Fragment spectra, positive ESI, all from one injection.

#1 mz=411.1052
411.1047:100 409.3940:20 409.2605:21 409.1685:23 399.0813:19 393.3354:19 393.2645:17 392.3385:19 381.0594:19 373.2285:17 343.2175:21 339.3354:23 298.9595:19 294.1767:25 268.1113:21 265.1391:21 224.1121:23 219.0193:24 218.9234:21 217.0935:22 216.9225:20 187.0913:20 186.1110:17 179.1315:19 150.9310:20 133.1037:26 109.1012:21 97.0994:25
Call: Ion formula probably C20H20NaO8+. A better scan would help confirm this. Much of the strong signal is not assigned to this ion. It comes off at 9.7 min.

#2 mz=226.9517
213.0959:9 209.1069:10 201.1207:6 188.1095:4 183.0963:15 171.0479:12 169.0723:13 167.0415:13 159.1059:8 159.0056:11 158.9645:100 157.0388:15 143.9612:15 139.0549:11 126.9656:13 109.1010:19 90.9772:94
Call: Probably not a sample metabolite as such: salt cluster ion, C3HO4F3Na3+. A better scan would help confirm this. It comes off at 9.9 min.

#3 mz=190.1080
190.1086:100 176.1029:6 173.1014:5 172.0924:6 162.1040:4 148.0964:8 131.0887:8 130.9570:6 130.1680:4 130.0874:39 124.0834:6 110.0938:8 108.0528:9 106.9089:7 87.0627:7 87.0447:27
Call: Ion formula probably C8H16NO4+. It comes off at 9.7 min.

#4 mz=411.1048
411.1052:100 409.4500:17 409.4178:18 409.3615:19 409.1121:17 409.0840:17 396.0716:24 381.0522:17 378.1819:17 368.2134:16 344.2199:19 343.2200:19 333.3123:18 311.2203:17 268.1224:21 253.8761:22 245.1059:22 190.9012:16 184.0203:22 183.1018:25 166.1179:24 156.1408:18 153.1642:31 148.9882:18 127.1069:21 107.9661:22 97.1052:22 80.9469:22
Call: Ion formula probably C20H20NaO8+. A better scan would help confirm this. Much of the strong signal is not assigned to this ion. It comes off at 9.7 min.

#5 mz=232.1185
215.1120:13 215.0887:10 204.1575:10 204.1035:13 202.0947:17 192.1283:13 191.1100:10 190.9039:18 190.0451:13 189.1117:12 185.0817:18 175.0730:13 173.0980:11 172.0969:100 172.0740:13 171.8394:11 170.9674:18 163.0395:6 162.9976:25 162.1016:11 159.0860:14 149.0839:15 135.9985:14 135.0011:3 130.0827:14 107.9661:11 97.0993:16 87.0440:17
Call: Likely formula C10H17NO5 ([M+H]+, ion C10H18NO5+). It comes off at 9.8 min.

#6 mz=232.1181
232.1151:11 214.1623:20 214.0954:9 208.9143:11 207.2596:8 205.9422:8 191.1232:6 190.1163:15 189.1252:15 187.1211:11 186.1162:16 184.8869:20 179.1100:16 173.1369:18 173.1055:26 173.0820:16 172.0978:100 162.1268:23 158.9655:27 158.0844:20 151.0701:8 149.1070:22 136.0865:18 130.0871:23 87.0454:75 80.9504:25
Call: Likely formula C10H17NO5 ([M+H]+, ion C10H18NO5+). It comes off at 9.8 min.

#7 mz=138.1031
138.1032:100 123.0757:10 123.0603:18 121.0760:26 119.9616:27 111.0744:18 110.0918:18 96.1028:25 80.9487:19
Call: Ion formula probably C7H12N3+. A better scan would help confirm this. It comes off at 9.7 min.

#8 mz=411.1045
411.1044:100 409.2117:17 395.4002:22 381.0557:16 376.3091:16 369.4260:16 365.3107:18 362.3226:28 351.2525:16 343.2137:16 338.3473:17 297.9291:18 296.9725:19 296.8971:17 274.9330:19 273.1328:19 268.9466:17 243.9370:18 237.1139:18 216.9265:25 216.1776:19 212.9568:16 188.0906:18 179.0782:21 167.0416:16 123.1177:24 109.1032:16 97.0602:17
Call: Ion formula probably C20H20NaO8+. A better scan would help confirm this. Much of the strong signal is not assigned to this ion. It comes off at 9.8 min.

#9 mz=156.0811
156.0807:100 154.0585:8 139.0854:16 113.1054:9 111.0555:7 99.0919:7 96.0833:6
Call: Ion formula probably C11H10N+. A better scan would help confirm this. It comes off at 9.7 min.

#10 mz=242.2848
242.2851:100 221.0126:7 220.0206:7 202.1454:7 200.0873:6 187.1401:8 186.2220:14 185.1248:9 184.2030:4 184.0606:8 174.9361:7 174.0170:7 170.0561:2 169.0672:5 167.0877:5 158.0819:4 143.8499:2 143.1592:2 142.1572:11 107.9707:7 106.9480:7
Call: The ion is C16H36N+. It comes off at 9.9 min.

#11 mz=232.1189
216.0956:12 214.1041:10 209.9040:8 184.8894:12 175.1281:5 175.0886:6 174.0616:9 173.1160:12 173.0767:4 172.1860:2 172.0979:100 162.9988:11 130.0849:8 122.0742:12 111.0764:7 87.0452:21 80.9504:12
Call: Ion formula probably C10H18NO5+. It comes off at 9.7 min.

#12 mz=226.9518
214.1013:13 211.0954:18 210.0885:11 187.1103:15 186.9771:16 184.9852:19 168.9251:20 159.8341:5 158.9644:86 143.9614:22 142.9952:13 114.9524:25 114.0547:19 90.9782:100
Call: Probably not a sample metabolite as such: salt cluster ion, C3HO4F3Na3+. A better scan would help confirm this. It comes off at 9.9 min.

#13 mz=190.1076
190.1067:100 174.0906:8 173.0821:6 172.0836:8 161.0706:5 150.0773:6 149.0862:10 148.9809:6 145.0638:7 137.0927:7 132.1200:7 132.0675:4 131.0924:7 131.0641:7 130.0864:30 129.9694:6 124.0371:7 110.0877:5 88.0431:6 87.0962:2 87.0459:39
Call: Ion formula probably C8H16NO4+. It comes off at 9.7 min.

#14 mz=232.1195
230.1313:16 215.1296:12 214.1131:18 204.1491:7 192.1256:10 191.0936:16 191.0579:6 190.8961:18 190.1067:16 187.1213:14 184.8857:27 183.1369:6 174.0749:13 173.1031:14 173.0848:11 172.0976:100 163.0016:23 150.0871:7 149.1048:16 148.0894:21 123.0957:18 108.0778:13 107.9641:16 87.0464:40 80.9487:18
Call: Ion formula probably C10H18NO5+. A better scan would help confirm this. It comes off at 9.8 min.

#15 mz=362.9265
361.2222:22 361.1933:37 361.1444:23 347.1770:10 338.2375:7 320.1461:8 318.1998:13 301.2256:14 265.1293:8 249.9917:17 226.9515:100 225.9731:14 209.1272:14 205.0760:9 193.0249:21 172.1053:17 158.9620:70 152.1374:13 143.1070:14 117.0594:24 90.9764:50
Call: Likely inorganic or metal-containing ion. A better scan would help confirm this. It comes off at 9.9 min.

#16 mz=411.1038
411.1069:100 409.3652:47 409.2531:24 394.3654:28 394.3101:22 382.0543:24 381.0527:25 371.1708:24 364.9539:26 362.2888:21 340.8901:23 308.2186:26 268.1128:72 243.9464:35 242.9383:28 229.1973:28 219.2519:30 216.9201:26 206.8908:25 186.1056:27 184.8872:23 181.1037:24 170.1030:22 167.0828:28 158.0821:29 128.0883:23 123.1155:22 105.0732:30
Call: Ion formula probably C20H20NaO8+. A better scan would help confirm this. Much of the strong signal is not assigned to this ion. It comes off at 9.8 min.

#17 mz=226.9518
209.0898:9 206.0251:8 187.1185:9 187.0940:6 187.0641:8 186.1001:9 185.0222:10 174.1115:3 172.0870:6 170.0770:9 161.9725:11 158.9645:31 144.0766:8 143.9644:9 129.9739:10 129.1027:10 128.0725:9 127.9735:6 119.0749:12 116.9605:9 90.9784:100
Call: Probably not a sample metabolite as such: salt cluster ion, C3HO4F3Na3+. A better scan would help confirm this. It comes off at 9.9 min.

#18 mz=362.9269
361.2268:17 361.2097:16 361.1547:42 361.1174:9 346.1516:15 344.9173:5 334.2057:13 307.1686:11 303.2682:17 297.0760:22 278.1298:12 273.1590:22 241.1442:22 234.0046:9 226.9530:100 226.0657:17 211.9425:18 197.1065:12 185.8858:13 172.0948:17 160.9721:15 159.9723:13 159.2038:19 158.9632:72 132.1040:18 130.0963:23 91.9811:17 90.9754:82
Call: Likely inorganic or metal-containing ion. A better scan would help confirm this. It comes off at 9.9 min.

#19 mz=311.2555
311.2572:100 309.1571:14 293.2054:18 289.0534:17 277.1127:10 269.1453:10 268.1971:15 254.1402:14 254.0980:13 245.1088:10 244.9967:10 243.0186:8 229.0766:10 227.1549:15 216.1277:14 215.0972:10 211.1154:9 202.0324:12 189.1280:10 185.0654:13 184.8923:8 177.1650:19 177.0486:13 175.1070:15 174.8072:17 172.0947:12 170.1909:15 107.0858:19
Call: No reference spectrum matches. Formula: undetermined. By mass alone: 107.0858 C8H11+. It comes off at 9.8 min.

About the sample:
Organism: Homo sapiens
Acquired on: maXis
Preparation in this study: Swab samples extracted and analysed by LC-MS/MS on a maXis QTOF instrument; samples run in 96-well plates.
Material: skin of right hand
Title: Amazon skin and environmental samples
